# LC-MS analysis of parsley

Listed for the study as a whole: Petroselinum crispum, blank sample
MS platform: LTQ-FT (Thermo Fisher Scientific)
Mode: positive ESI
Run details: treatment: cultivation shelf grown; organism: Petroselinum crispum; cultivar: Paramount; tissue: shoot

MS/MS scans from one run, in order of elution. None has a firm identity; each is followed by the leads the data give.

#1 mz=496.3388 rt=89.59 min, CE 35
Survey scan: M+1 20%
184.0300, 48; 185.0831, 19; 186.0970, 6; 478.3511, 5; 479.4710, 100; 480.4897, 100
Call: Ion formula probably C24H51NO7P+. A better scan would help confirm this. Much of the strong signal is not assigned to this ion.

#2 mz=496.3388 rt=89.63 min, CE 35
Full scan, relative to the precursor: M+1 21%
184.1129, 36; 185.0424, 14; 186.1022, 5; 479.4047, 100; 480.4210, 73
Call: Ion formula probably C24H51NO7P+. A better scan would help confirm this. Much of the strong signal is not assigned to this ion.

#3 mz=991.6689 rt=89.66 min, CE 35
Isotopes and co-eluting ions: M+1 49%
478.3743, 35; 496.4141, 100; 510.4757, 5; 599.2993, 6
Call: Ion formula probably C48H101N2O14P2+. This ion alone may not settle the call. (p = 0.69)

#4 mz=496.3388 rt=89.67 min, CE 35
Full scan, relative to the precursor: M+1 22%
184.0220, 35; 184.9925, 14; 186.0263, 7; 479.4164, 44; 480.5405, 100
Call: Ion formula probably C24H51NO7P+. A better scan would help confirm this. Much of the strong signal is not assigned to this ion.

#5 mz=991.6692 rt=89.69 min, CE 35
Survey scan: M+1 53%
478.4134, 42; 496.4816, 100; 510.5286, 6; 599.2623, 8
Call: Ion formula probably C48H101N2O14P2+. This ion alone may not settle the call.

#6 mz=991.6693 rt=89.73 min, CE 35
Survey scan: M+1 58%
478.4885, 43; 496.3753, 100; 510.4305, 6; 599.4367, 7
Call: A weak lead: LPC 16:0, C24H50NO7P, [2M+H]+. This ion alone may not settle the call. (p = 0.54).
Peak assignments: 496.3753 = C25H55NO6P+ | 599.4367 = C30H63O11+

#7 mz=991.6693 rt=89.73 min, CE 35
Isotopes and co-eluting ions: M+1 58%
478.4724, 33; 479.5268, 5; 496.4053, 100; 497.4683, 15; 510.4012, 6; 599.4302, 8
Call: Ion formula probably C48H101N2O14P2+. This ion alone may not settle the call. (p = 0.75).
Peak assignments: 497.4683 = C30H61N2O3+

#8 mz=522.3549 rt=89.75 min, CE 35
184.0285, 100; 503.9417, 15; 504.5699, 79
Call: Ion formula probably C26H53NO7P+. A better scan would help confirm this. (p = 0.73).
Peak assignments: 184.0285 = C8H9O3P+•

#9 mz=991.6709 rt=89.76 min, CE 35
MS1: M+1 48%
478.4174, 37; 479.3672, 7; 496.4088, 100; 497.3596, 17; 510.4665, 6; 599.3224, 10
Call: Ion formula probably C48H101N2O14P2+. This ion alone may not settle the call. (p = 0.71).
Peak assignments: 510.4665 = C35H60NO+

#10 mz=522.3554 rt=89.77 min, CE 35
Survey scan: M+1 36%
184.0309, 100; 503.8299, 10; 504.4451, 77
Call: Ion formula probably C26H53NO7P+. A better scan would help confirm this. (p = 0.73)

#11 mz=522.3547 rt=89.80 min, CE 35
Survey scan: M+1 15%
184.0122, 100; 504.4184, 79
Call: Ion formula probably C26H53NO7P+. A better scan would help confirm this.

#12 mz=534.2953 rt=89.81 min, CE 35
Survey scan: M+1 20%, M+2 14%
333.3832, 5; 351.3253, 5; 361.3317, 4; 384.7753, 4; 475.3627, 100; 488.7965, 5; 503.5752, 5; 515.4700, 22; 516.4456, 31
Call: Ion formula probably C24H50KNO7P+. This ion alone may not settle the call. Much of the strong signal is not assigned to this ion.

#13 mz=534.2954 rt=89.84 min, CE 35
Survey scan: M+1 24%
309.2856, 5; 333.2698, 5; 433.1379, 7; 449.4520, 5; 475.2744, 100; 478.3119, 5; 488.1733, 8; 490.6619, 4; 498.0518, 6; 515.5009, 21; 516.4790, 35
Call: Ion formula probably C24H50KNO7P+. This ion alone may not settle the call. Much of the strong signal is not assigned to this ion.

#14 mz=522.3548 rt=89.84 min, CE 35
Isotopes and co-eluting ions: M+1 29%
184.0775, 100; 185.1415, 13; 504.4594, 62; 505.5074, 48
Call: Ion formula probably C26H53NO7P+. Much of the strong signal is not assigned to this ion.

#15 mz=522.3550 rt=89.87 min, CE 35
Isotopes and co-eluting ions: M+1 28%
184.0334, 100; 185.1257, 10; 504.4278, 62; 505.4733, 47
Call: Ion formula probably C26H53NO7P+. A better scan would help confirm this. Much of the strong signal is not assigned to this ion.

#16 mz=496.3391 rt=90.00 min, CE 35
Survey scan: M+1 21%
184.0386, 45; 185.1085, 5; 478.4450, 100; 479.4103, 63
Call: Ion formula probably C24H51NO7P+. A better scan would help confirm this. Much of the strong signal is not assigned to this ion.

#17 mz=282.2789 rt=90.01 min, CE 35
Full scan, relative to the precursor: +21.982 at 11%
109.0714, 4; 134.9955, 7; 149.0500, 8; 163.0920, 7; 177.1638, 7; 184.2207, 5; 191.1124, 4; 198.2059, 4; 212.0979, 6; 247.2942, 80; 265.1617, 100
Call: Ion formula probably C18H36NO+. Much of the strong signal is not assigned to this ion.

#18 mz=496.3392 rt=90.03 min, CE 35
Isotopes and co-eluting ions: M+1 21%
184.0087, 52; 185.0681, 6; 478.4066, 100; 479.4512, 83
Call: Ion formula probably C24H51NO7P+. Much of the strong signal is not assigned to this ion.

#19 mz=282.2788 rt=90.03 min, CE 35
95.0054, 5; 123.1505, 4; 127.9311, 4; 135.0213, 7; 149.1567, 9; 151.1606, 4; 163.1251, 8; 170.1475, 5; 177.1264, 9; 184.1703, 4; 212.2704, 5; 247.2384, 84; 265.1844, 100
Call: Ion formula probably C18H36NO+. A better scan would help confirm this. Much of the strong signal is not assigned to this ion.

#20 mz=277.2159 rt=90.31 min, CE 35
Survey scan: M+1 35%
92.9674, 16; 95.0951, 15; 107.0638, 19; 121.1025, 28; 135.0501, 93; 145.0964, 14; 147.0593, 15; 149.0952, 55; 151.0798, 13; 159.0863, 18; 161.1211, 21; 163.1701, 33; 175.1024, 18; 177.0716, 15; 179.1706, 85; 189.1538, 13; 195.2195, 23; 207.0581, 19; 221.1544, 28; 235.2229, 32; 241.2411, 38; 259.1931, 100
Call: Ion formula probably C18H29O2+. Much of the strong signal is not assigned to this ion.

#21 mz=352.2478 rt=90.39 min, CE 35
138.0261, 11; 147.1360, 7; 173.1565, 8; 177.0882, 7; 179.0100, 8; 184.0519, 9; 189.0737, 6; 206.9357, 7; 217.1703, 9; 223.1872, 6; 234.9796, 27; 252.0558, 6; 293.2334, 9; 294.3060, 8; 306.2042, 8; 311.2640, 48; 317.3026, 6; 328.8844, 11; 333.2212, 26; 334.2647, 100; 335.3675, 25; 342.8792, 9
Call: Ion formula probably C20H34NO4+. A better scan would help confirm this. Much of the strong signal is not assigned to this ion.

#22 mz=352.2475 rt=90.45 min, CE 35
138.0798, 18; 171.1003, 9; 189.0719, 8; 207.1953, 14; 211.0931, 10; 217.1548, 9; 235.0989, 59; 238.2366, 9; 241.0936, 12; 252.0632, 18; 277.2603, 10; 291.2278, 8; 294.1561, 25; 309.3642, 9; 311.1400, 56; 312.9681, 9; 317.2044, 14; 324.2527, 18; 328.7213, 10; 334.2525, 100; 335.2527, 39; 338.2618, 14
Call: Ion formula probably C20H34NO4+. Much of the strong signal is not assigned to this ion.
